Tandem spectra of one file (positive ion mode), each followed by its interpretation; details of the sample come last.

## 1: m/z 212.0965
strong (>30%): 58.0648 [C3H8N+ dimethyliminium] 41.0381 [C3H5+]
medium (5-30%): 88.0755 [C4H10NO+] 72.0805 [C4H10N+] 70.0647 [C4H8N+] 59.0488 [C3H7O+] 46.0650 [C2H8N+] 45.0330 [C2H5O+] 44.0492 [C2H6N+]
weak (<5%): 123.0100 [C3H7O3S+ (loss of C4H11NO)] 90.0908 86.0965 68.0486 57.0571 56.0490 55.0178 42.0335
Annotation: [M]+ of C7H18NO4S, probably C[N+](C)(CCO)CCCS(=O)(=O)[O-]. Class: Organic sulfonic acids and derivatives. It comes off at 11.0 min.
Candidates for C7H17NO4S [M]+, with the chance of each: C[N+](C)(CCO)CCCS(=O)(=O)[O-] 81%; other 19%

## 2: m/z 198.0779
strong (>30%): 198.0766 [C9H12NO4+ (precursor)] 162.0549 [C9H8NO2+ (loss of 2 H2O)]
medium (5-30%): 180.0655 [C9H10NO3+ (loss of H2O)] 134.0596 [C8H8NO+ (loss of CH2O2 + H2O)]
weak (<5%): 163.0869 156.0754 152.0700 136.0827 124.0768 118.1241 104.0720 100.1105 95.0607
Annotation: Likely formula C9H11NO4 ([M+H]+, ion C9H12NO4+). It comes off at 10.4 min.

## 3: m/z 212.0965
strong (>30%): 58.0648 [C3H8N+ dimethyliminium] 41.0381 [C3H5+]
medium (5-30%): 88.0754 [C4H10NO+] 72.0805 [C4H10N+] 70.0650 [C4H8N+] 59.0493 [C3H7O+] 46.0650 [C2H8N+] 45.0331 [C2H5O+] 44.0492 [C2H6N+]
weak (<5%): 123.0112 [C3H7O3S+ (loss of C4H11NO)] 96.0447 90.0907 86.0960 84.0806 71.0723 57.0567 56.0487 42.0332
Annotation: [M]+ of C7H18NO4S, probably C[N+](C)(CCO)CCCS(=O)(=O)[O-]. It comes off at 11.5 min.
Candidates for C7H17NO4S [M]+, with the chance of each: C[N+](C)(CCO)CCCS(=O)(=O)[O-] 81%; other 19%

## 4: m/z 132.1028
strong (>30%): 59.0725 58.0648 [C3H8N+ (loss of C3H6O2)]
medium (5-30%): 132.1015 [C6H14NO2+ (precursor)] 86.0960 [C5H12N+ (loss of CH2O2)] 44.0492 [C2H6N+ (loss of C4H8O2)] 43.0540 [C3H7+ (loss of C3H7NO2)]
weak (<5%): 86.0602 69.0695 62.9285 60.0805 41.0381 [C3H5+ (loss of C3H9NO2)]
Annotation: [M+H]+ of C6H13NO2; a weak lead is Leucine, CC(C)CC(N)C(=O)O or something close to it. Class: Carboxylic acids and derivatives. It comes off at 11.6 min.
Candidates for C6H13NO2 [M+H]+, with the chance of each: Leucine, CC(C)CC(N)C(=O)O 60%; other 40%

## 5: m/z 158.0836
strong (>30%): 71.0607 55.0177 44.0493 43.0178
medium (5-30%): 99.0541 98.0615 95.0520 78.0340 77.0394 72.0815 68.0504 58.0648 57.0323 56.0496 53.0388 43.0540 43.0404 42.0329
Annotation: Losses from the precursor: C3H2O3 to 72.0815. Formula: undetermined. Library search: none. It comes off at 11.6 min.

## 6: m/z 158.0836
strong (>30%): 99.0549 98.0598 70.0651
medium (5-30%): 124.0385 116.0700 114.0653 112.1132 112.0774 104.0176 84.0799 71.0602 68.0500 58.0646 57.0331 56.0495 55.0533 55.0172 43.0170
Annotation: Losses from the precursor: CH2O2 to 112.0774. Formula: undetermined. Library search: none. It comes off at 11.6 min.

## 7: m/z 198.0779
strong (>30%): 79.0542 [C6H7+] 77.0385 [C6H5+]
medium (5-30%): 134.0602 [C8H8NO+ (loss of CH2O2 + H2O)] 51.0225 [C4H3+]
weak (<5%): 126.0556 109.0507 107.0487 106.0651 95.0628 85.0899 83.0590 80.0506 78.0316 70.0635 65.0373 56.0488 53.0380 42.0336
Annotation: Likely formula C9H11NO4 ([M+H]+, ion C9H12NO4+). It comes off at 10.4 min.
Candidates for C9H11NO4 [M+H]+, with the chance of each: dopa, NC(Cc1ccc(O)c(O)c1)C(=O)O 21%; other 79%

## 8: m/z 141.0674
strong (>30%): 123.0549 [C6H7N2O+ (loss of H2O)]
medium (5-30%): 141.0660 [C6H9N2O2+ (precursor)] 95.0600 [C5H7N2+ (loss of CH2O2)] 81.0446 [C4H5N2+ (loss of C2H4O2)]
Annotation: [M+H]+ of C6H8N2O2; best candidate, uncertain: imidazole propionate, O=C(O)CCc1c[nH]cn1. Class: Azoles. It comes off at 11.8 min.
Candidates for C6H8N2O2 [M+H]+, with the chance of each: imidazole propionate, O=C(O)CCc1c[nH]cn1 53%; 2-(1,2-dihydropyrazin-2-yl)acetic acid, O=C(O)CC1C=NC=CN1 5%; other 42%

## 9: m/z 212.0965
strong (>30%): 58.0647 [C3H8N+ dimethyliminium] 41.0382 [C3H5+]
medium (5-30%): 88.0753 [C4H10NO+] 72.0805 [C4H10N+] 70.0652 [C4H8N+] 59.0489 [C3H7O+] 46.0650 [C2H8N+] 45.0331 [C2H5O+] 44.0492 [C2H6N+]
weak (<5%): 123.0107 95.0596 86.0959 81.0450 71.0736 56.0489 55.0174 43.0170 42.0335
Annotation: [M]+ of C7H18NO4S, probably C[N+](C)(CCO)CCCS(=O)(=O)[O-]. Class: Organic sulfonic acids and derivatives. It comes off at 10.6 min.
Candidates for C7H17NO4S [M]+, with the chance of each: C[N+](C)(CCO)CCCS(=O)(=O)[O-] 81%; other 19%

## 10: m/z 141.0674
strong (>30%): 95.0601 [C5H7N2+ (loss of CH2O2)] 81.0446 [C4H5N2+ (loss of C2H4O2)]
medium (5-30%): 123.0550 [C6H7N2O+ (loss of H2O)] 68.0495 [C4H6N+ (loss of C2H3NO2)]
weak (<5%): 141.0690 99.0556 97.0476 96.0679 96.0444 82.0512 71.0602 54.0335 45.0335 41.0381
Annotation: [M+H]+ of C6H8N2O2, probably imidazole propionate, O=C(O)CCc1c[nH]cn1. Class: Azoles. It comes off at 11.4 min.
Candidates for C6H8N2O2 [M+H]+, with the chance of each: imidazole propionate, O=C(O)CCc1c[nH]cn1 71%; other 29%

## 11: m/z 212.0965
strong (>30%): 58.0649 [C3H8N+ dimethyliminium] 41.0382 [C3H5+]
medium (5-30%): 123.0108 [C3H7O3S+ (loss of C4H11NO)] 88.0755 [C4H10NO+] 72.0806 [C4H10N+] 70.0650 [C4H8N+] 59.0489 [C3H7O+] 46.0648 [C2H8N+] 45.0330 [C2H5O+] 44.0491 [C2H6N+]
weak (<5%): 96.0438 90.0910 86.0967 57.0572 56.0492 43.0542 43.0177 42.0336 [C2H4N+]
Annotation: [M]+ of C7H18NO4S, probably C[N+](C)(CCO)CCCS(=O)(=O)[O-]. Class: Organic sulfonic acids and derivatives. It comes off at 11.6 min.
Candidates for C7H17NO4S [M]+, with the chance of each: C[N+](C)(CCO)CCCS(=O)(=O)[O-] 81%; other 19%

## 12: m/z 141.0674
strong (>30%): 123.0553 [C6H7N2O+ (loss of H2O)]
medium (5-30%): 141.0671 [C6H9N2O2+ (precursor)] 95.0604 [C5H7N2+ (loss of CH2O2)] 81.0446 [C4H5N2+ (loss of C2H4O2)]
weak (<5%): 99.0553 97.0472
Annotation: [M+H]+ of C6H8N2O2; best candidate, uncertain: imidazole propionate, O=C(O)CCc1c[nH]cn1. It comes off at 11.4 min.
Candidates for C6H8N2O2 [M+H]+, with the chance of each: imidazole propionate, O=C(O)CCc1c[nH]cn1 53%; 2-(1,2-dihydropyrazin-2-yl)acetic acid, O=C(O)CC1C=NC=CN1 5%; other 42%

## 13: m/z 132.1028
strong (>30%): 132.1018 [C6H14NO2+ (precursor)] 86.0963 [C5H12N+ (loss of CH2O2)]
medium (5-30%): 59.0726 58.0649 [C3H8N+ (loss of C3H6O2)]
weak (<5%): 114.0909 103.9552 86.0598 69.0708 62.9286 44.0493 [C2H6N+ (loss of C4H8O2)] 43.0541
Annotation: [M+H]+ of C6H13NO2; a weak lead is Isoleucine, CCC(C)C(N)C(=O)O or something close to it. Class: Carboxylic acids and derivatives. It comes off at 11.5 min.
Candidates for C6H13NO2 [M+H]+, with the chance of each: Isoleucine, CCC(C)C(N)C(=O)O 51%; Leucine, CC(C)CC(N)C(=O)O 9%; Norleucine, CCCCC(N)C(=O)O 3%; other 37%

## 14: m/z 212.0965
strong (>30%): 212.0954 [C7H18NO4S+ (precursor)] 123.0110 [C3H7O3S+ (loss of C4H11NO)] 90.0913 [C4H12NO+]
medium (5-30%): 168.0686 [C5H14NO3S+ (loss of C2H4O)] 88.0755 [C4H10NO+] 72.0805 [C4H10N+] 59.0488 [C3H7O+] 58.0648 [C3H8N+] 41.0382 [C3H5+]
weak (<5%): 194.0816 166.0530 130.1222 96.0443 [C5H6NO+] 87.0442 70.0649 46.0648 [C2H8N+] 45.0331 [C2H5O+] 44.0493
Annotation: The ion is C7H18NO4S+. Class: Organic sulfonic acids and derivatives. It comes off at 11.6 min.
Candidates for C7H17NO4S [M+H]+, with the chance of each: C[N+](C)(CCO)CCCS(=O)(=O)[O-] 30%; other 70%

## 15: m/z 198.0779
strong (>30%): 134.0600 [C8H8NO+ (loss of CH2O2 + H2O)] 79.0540 [C6H7+] 77.0385 [C6H5+]
medium (5-30%): 106.0649 [C7H8N+ (loss of C2H4O4)] 70.0647 [C4H8N+]
weak (<5%): 107.0504 95.0602 83.0617 80.0485 68.0495 [C4H6N+] 65.0387 58.0657 56.0500 55.0172 53.0386 51.0222 43.0169 42.0333
Annotation: Likely formula C9H11NO4 ([M+H]+, ion C9H12NO4+). It comes off at 10.5 min.
Candidates for C9H11NO4 [M+H]+, with the chance of each: dopa, NC(Cc1ccc(O)c(O)c1)C(=O)O 21%; other 79%

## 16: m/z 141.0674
strong (>30%): 95.0600 [C5H7N2+ (loss of CH2O2)] 81.0443 [C4H5N2+ (loss of C2H4O2)]
medium (5-30%): 123.0551 [C6H7N2O+ (loss of H2O)]
weak (<5%): 68.0492 [C4H6N+ (loss of C2H3NO2)] 54.0333
Annotation: [M+H]+ of C6H8N2O2, probably imidazole propionate, O=C(O)CCc1c[nH]cn1. It comes off at 11.8 min.
Candidates for C6H8N2O2 [M+H]+, with the chance of each: imidazole propionate, O=C(O)CCc1c[nH]cn1 71%; other 29%

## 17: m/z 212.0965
strong (>30%): 212.0949 [C7H18NO4S+ (precursor)] 123.0108 [C3H7O3S+ (loss of C4H11NO)] 90.0910 [C4H12NO+]
medium (5-30%): 168.0687 [C5H14NO3S+ (loss of C2H4O)] 72.0805 [C4H10N+] 59.0487 [C3H7O+] 58.0647 [C3H8N+] 41.0382 [C3H5+]
weak (<5%): 194.0818 184.0964 166.0529 114.0543 109.0765 88.0756 [C4H10NO+] 86.0969 70.0652 [C4H8N+] 46.0651 [C2H8N+] 45.0329 [C2H5O+]
Annotation: The ion is C7H18NO4S+. Class: Organic sulfonic acids and derivatives. It comes off at 11.1 min.
Candidates for C7H17NO4S [M+H]+, with the chance of each: C[N+](C)(CCO)CCCS(=O)(=O)[O-] 30%; other 70%

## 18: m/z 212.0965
strong (>30%): 212.0950 [C7H18NO4S+ (precursor)] 123.0107 [C3H7O3S+ (loss of C4H11NO)] 90.0910 [C4H12NO+]
medium (5-30%): 184.0964 168.0686 [C5H14NO3S+ (loss of C2H4O)] 72.0805 [C4H10N+] 59.0488 [C3H7O+] 58.0645 [C3H8N+] 46.0648 [C2H8N+] 45.0328 [C2H5O+] 41.0382 [C3H5+]
weak (<5%): 166.0520 156.0764 116.0702 [C5H10NO2+ (loss of C2H8O2S)] 114.0548 [C5H8NO2+ (loss of C2H10O2S)] 110.0707 88.0753 [C4H10NO+] 70.0646 [C4H8N+]
Annotation: The ion is C7H18NO4S+. Class: Organic sulfonic acids and derivatives. It comes off at 10.1 min.
Candidates for C7H17NO4S [M+H]+, with the chance of each: C[N+](C)(CCO)CCCS(=O)(=O)[O-] 30%; other 70%

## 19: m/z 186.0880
strong (>30%): 186.0868 [C7H12N3O3+ (precursor)]
medium (5-30%): 168.0700 140.0821 [C6H10N3O+ (loss of CH2O2)] 122.0604 44.0493 [C2H6N+]
weak (<5%): 158.0913 [C6H12N3O2+ (loss of CO)] 150.0545 144.0631 138.0546 130.1599 128.0711 [C6H10NO2+ (loss of CH2N2O)] 126.0645 115.0501 [C4H7N2O2+ (loss of C3H5NO)] 114.0661 [C4H8N3O+ (loss of C3H4O2)] 96.0800 90.0547 [C3H8NO2+ (loss of C4H4N2O)] 87.0541 46.0641 [C2H8N+]
Annotation: Likely formula C7H11N3O3 ([M+H]+, ion C7H12N3O3+). It comes off at 11.7 min.

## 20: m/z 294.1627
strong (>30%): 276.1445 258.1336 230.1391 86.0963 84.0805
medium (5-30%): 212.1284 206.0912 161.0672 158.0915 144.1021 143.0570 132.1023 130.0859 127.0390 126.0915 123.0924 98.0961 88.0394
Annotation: Fragments with one fitting formula: 126.0915 C7H12NO+, 98.0961 C6H12N+, 88.0394 C3H6NO2+, 86.0963 C5H12N+, 84.0805 C5H10N+. Possible markers: 86.0963 (leucine or isoleucine immonium), 84.0805 (lysine or pipecolate immonium). Formula: undetermined. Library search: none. It comes off at 11.0 min.

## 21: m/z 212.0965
strong (>30%): 58.0648 [C3H8N+ dimethyliminium] 41.0381 [C3H5+]
medium (5-30%): 88.0756 [C4H10NO+] 72.0805 [C4H10N+] 70.0647 [C4H8N+] 46.0648 [C2H8N+] 45.0333 [C2H5O+] 44.0493 [C2H6N+] 42.0333 [C2H4N+]
weak (<5%): 123.0110 114.0554 110.0702 83.0606 68.0495 59.0490 [C3H7O+] 57.0570 56.0493 55.0181
Annotation: [M]+ of C7H18NO4S, probably C[N+](C)(CCO)CCCS(=O)(=O)[O-]. Class: Organic sulfonic acids and derivatives. It comes off at 10.1 min.
Candidates for C7H17NO4S [M]+, with the chance of each: C[N+](C)(CCO)CCCS(=O)(=O)[O-] 81%; other 19%

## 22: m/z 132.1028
strong (>30%): 132.1018 [C6H14NO2+ (precursor)] 86.0962 [C5H12N+ (loss of CH2O2)]
medium (5-30%): 59.0724 58.0650 [C3H8N+ (loss of C3H6O2)]
weak (<5%): 103.9553 86.0596 62.9289 44.0493 [C2H6N+ (loss of C4H8O2)]
Annotation: Likely Leucine, CC(C)CC(N)C(=O)O or a close isomer (C6H13NO2, [M+H]+). Class: Carboxylic acids and derivatives. It comes off at 11.6 min.
Candidates for C6H13NO2 [M+H]+, with the chance of each: Leucine, CC(C)CC(N)C(=O)O 79%; other 21%

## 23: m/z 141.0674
strong (>30%): 123.0551 [C6H7N2O+ (loss of H2O)] 95.0602 [C5H7N2+ (loss of CH2O2)] 81.0445 [C4H5N2+ (loss of C2H4O2)]
medium (5-30%): 68.0490 [C4H6N+ (loss of C2H3NO2)]
weak (<5%): 141.0671 [C6H9N2O2+ (precursor)] 99.0560 97.0475 96.0680 96.0435 82.0524 71.0606 70.0643 54.0332 [C3H4N+ (loss of C3H5NO2)]
Annotation: [M+H]+ of C6H8N2O2, probably imidazole propionate, O=C(O)CCc1c[nH]cn1. Class: Azoles. It comes off at 11.3 min.
Candidates for C6H8N2O2 [M+H]+, with the chance of each: imidazole propionate, O=C(O)CCc1c[nH]cn1 71%; other 29%

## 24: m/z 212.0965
strong (>30%): 58.0648 [C3H8N+ dimethyliminium] 41.0382 [C3H5+]
medium (5-30%): 88.0753 [C4H10NO+] 72.0801 [C4H10N+] 70.0650 [C4H8N+] 59.0492 [C3H7O+] 46.0649 [C2H8N+] 45.0331 [C2H5O+] 44.0493 [C2H6N+] 42.0332 [C2H4N+]
weak (<5%): 123.0106 114.0543 86.0966 81.0444 57.0571 56.0492 55.0178 43.0172
Annotation: [M]+ of C7H18NO4S, probably C[N+](C)(CCO)CCCS(=O)(=O)[O-]. Class: Organic sulfonic acids and derivatives. It comes off at 10.5 min.
Candidates for C7H17NO4S [M]+, with the chance of each: C[N+](C)(CCO)CCCS(=O)(=O)[O-] 81%; other 19%

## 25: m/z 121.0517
strong (>30%): 121.0508 [C5H5N4+ (precursor)] 94.0396 [C4H4N3+ (loss of HCN)]
medium (5-30%): 67.0289 [C3H3N2+ (loss of C2H2N2)]
weak (<5%): 52.0175 [C3H2N+ (loss of C2H3N3)] 43.0288
Annotation: [M+H]+ of C5H4N4, probably Purine, c1ncc2nc[nH]c2n1. It comes off at 10.3 min.
Candidates for C5H4N4 [M+H]+, with the chance of each: Purine, c1ncc2nc[nH]c2n1 86%; other 14%

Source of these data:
Organism or sample type: Mus musculus
Mass spectrometer: Agilent 6545 series quadrupole
Sample metadata: time: day 5; strain: C57BL/6; material: feces; mouse group: B
Dataset: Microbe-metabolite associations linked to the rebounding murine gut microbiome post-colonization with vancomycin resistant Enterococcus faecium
